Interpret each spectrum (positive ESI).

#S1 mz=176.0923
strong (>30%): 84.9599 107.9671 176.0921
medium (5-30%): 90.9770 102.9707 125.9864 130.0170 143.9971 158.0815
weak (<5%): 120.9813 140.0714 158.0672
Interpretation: Best ion formula, uncertain: C7H14NO4+. This spectrum alone may not be enough to confirm it. Some main peaks are unassigned, so the spectrum may be mixed. It comes off at 2.9 min.

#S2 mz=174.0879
strong (>30%): 71.0494 [C4H7O+] 130.0979 [C5H12N3O+ (CO2 lost)] 159.0776
medium (5-30%): 60.0562 63.9242 65.9361 70.0654 [C4H8N+] 84.9599 113.0714 [C5H9N2O+ (CH3NO2 lost)] 113.9541 116.0708 [C5H10NO2+ (CH2N2O lost)] 116.9727 117.9803 134.0820 [C5H12NO3+ (CN2 lost)]
Interpretation: Best ion formula, uncertain: C6H12N3O3+. Estimated probability 0.71. It comes off at 1.8 min.
Chance of each structure for C6H11N3O3 [M+H]+: 2-oxoarginine, N=C(N)NCCCC(=O)C(=O)O (0.33); not listed (0.67)

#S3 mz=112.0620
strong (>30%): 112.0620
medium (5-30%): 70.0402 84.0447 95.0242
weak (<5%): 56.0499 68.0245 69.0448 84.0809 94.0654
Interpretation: The ion is C3H6N5+. It comes off at 2.3 min.

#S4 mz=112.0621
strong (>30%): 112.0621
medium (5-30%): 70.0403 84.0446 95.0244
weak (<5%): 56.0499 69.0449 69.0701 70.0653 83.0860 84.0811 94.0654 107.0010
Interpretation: The ion is C3H6N5+. It comes off at 2.3 min.

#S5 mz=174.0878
strong (>30%): 70.0653 [C4H8N+] 71.0494 [C4H7O+] 84.9599 130.0979 [C5H12N3O+ (CO2 lost)] 134.0818 [C5H12NO3+ (CN2 lost)] 159.0766
medium (5-30%): 61.9423 62.0825 89.8879 113.9541 114.9568 116.9728 117.0555 [C5H9O3+ (CH3N3 lost)] 117.9798
Interpretation: Best ion formula, uncertain: C6H12N3O3+. Estimated probability 0.71. It comes off at 0.7 min.
Chance of each structure for C6H11N3O3 [M+H]+: 2-oxoarginine, N=C(N)NCCCC(=O)C(=O)O (0.33); not listed (0.67)

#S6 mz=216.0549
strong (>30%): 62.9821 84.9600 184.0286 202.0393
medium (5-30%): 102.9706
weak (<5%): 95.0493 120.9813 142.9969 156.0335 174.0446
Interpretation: Reads as calcium adduct ion (CaC7H14NO4+). Estimated probability 0.68. It comes off at 2.9 min.

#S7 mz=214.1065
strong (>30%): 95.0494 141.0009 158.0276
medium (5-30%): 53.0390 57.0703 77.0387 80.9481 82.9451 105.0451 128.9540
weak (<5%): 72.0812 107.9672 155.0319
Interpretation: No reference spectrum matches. No confident formula. By mass alone: 105.0451 C6H5N2+, 95.0494 C6H7O+, 77.0387 C6H5+, 57.0703 C4H9+, 53.0390 C4H5+. It comes off at 2.8 min.

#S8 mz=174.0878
strong (>30%): 71.0494 [C4H7O+] 130.0978 [C5H12N3O+ (CO2 lost)]
medium (5-30%): 51.0343 70.0654 [C4H8N+] 84.9597 113.0714 [C5H9N2O+ (CH3NO2 lost)] 113.9536 114.9568 117.9805 121.9169 134.0814 [C5H12NO3+ (CN2 lost)] 159.0775
Interpretation: Best ion formula, uncertain: C6H12N3O3+. Estimated probability 0.71. It comes off at 1.8 min.
Chance of each structure for C6H11N3O3 [M+H]+: 2-oxoarginine, N=C(N)NCCCC(=O)C(=O)O (0.33); not listed (0.67)

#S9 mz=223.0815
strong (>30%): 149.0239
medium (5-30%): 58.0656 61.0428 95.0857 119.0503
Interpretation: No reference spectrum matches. No confident formula. By mass alone: 58.0656 C3H8N+. It comes off at 1.3 min.

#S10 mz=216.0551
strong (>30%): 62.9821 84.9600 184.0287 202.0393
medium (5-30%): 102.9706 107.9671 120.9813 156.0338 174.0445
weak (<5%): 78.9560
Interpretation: Reads as calcium adduct ion (CaC7H14NO4+). Estimated probability 0.68. It comes off at 2.8 min.

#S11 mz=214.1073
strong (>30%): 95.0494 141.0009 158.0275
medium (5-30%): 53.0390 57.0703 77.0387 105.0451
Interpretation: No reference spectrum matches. No confident formula. By mass alone: 105.0451 C6H5N2+, 95.0494 C6H7O+, 77.0387 C6H5+, 57.0703 C4H9+, 53.0390 C4H5+. It comes off at 2.1 min.

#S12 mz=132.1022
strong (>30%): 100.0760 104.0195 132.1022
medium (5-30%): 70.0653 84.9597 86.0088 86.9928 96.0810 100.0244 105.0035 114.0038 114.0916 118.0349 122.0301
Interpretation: Ion C6H14NO2+, likely [M+H]+ of C6H13NO2; structure open. Some main peaks are unassigned, so the spectrum may be mixed. It comes off at 3.0 min.

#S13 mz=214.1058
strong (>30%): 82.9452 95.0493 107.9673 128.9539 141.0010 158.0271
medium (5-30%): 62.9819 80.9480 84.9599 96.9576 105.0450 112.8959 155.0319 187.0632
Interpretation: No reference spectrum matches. No confident formula. Neutral losses: C3H9N to 155.0319. By mass alone: 105.0450 C6H5N2+, 95.0493 C6H7O+. It comes off at 2.7 min.

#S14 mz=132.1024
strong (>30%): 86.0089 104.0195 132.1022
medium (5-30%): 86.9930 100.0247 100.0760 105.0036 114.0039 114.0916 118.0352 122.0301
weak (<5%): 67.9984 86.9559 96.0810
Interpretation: Ion C6H14NO2+, likely [M+H]+ of C6H13NO2; structure open. Some main peaks are unassigned, so the spectrum may be mixed. It comes off at 2.9 min.

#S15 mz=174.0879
strong (>30%): 70.0654 [C4H8N+] 113.0712 [C5H9N2O+ (CH3NO2 lost)] 130.0978 [C5H12N3O+ (CO2 lost)] 159.0772
medium (5-30%): 54.0815 60.0561 69.9823 71.0494 [C4H7O+] 84.9600 113.9542 115.0871 [C5H11N2O+ (CHNO2 lost)] 116.0710 [C5H10NO2+ (CH2N2O lost)] 116.9727 117.0549 [C5H9O3+ (CH3N3 lost)]
Interpretation: Best ion formula, uncertain: C6H12N3O3+. Estimated probability 0.71. It comes off at 2.1 min.
Chance of each structure for C6H11N3O3 [M+H]+: 2-oxoarginine, N=C(N)NCCCC(=O)C(=O)O (0.33); not listed (0.67)

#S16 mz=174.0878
strong (>30%): 130.0977 [C5H12N3O+ (CO2 lost)] 134.0813 [C5H12NO3+ (CN2 lost)] 159.0772
medium (5-30%): 58.0654 [C3H8N+] 60.0560 70.0653 [C4H8N+] 71.0494 [C4H7O+] 84.9599 113.0712 [C5H9N2O+ (CH3NO2 lost)] 113.9538 116.9727 117.0553 [C5H9O3+ (CH3N3 lost)] 117.9803 161.8168
Interpretation: Best ion formula, uncertain: C6H12N3O3+. Estimated probability 0.71. It comes off at 1.1 min.
Chance of each structure for C6H11N3O3 [M+H]+: 2-oxoarginine, N=C(N)NCCCC(=O)C(=O)O (0.33); not listed (0.67)

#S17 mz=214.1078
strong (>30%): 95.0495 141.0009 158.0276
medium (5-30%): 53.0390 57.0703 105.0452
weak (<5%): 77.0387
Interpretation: Best ion formula, uncertain: C10H16NO4+. This spectrum alone may not be enough to confirm it. Some main peaks are unassigned, so the spectrum may be mixed. It comes off at 2.0 min.

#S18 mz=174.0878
strong (>30%): 71.0496 [C4H7O+] 130.0979 [C5H12N3O+ (CO2 lost)] 159.0768
medium (5-30%): 63.9659 70.0654 [C4H8N+] 84.9598 106.1289 113.0716 [C5H9N2O+ (CH3NO2 lost)] 113.9538 116.9722 117.0552 [C5H9O3+ (CH3N3 lost)] 117.9804
Interpretation: Best ion formula, uncertain: C6H12N3O3+. Estimated probability 0.71. It comes off at 0.6 min.
Chance of each structure for C6H11N3O3 [M+H]+: 2-oxoarginine, N=C(N)NCCCC(=O)C(=O)O (0.33); not listed (0.67)

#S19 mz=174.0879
strong (>30%): 70.0653 [C4H8N+] 130.0983 [C5H12N3O+ (CO2 lost)]
medium (5-30%): 68.9018 71.0493 [C4H7O+] 84.9600 115.0872 [C5H11N2O+ (CHNO2 lost)] 116.0709 [C5H10NO2+ (CH2N2O lost)] 116.9720 134.0822 [C5H12NO3+ (CN2 lost)] 159.0770 161.8759 164.8755
Interpretation: Best ion formula, uncertain: C6H12N3O3+. Estimated probability 0.71. It comes off at 1.7 min.
Chance of each structure for C6H11N3O3 [M+H]+: 2-oxoarginine, N=C(N)NCCCC(=O)C(=O)O (0.33); not listed (0.67)

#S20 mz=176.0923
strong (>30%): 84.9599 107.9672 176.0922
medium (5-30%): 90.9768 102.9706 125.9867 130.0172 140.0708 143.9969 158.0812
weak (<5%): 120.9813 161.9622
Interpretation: Best ion formula, uncertain: C7H14NO4+. This spectrum alone may not be enough to confirm it. Some main peaks are unassigned, so the spectrum may be mixed. It comes off at 2.9 min.

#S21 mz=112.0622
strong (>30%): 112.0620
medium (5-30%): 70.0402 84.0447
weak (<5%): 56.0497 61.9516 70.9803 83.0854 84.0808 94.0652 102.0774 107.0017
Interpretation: The ion is C3H6N5+. It comes off at 2.9 min.

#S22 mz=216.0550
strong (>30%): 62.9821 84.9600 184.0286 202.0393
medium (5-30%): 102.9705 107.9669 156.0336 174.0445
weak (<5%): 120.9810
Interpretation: Reads as calcium adduct ion (CaC7H14NO4+). Estimated probability 0.68. It comes off at 2.8 min.

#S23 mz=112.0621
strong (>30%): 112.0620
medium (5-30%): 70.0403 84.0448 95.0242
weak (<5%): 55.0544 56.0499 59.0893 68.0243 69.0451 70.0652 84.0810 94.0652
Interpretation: The ion is C3H6N5+. It comes off at 2.1 min.

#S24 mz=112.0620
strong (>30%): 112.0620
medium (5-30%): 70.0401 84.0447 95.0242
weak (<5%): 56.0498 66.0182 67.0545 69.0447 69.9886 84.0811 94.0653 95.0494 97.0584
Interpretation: The ion is C3H6N5+. It comes off at 2.2 min.

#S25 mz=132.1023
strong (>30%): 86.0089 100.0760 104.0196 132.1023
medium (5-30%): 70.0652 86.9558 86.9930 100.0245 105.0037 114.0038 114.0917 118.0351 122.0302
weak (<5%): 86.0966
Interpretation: Ion C6H14NO2+, likely [M+H]+ of C6H13NO2; structure open. Some main peaks are unassigned, so the spectrum may be mixed. It comes off at 2.9 min.

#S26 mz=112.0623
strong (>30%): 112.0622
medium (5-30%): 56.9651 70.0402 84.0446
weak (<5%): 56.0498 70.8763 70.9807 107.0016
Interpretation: The ion is C3H6N5+. It comes off at 2.9 min.

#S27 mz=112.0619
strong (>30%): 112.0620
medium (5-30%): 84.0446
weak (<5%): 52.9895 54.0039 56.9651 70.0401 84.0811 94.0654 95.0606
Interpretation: The ion is C3H6N5+. It comes off at 3.0 min.

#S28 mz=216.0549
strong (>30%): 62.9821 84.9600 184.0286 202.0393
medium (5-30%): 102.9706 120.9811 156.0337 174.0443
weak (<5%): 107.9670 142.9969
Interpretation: Reads as calcium adduct ion (CaC7H14NO4+). Estimated probability 0.68. It comes off at 2.9 min.

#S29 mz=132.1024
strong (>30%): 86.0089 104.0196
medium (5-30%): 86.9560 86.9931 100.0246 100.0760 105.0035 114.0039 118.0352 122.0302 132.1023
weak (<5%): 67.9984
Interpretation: Ion C6H14NO2+, likely [M+H]+ of C6H13NO2; structure open. Some main peaks are unassigned, so the spectrum may be mixed. It comes off at 2.8 min.

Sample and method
MS platform: Q Exactive
Preparation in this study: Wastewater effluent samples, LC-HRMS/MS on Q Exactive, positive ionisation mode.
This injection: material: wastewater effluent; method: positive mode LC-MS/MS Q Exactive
Project: Retrospective Non-target Analysis to Support Regulatory Water Monitoring of Swiss Wastewater
Accession: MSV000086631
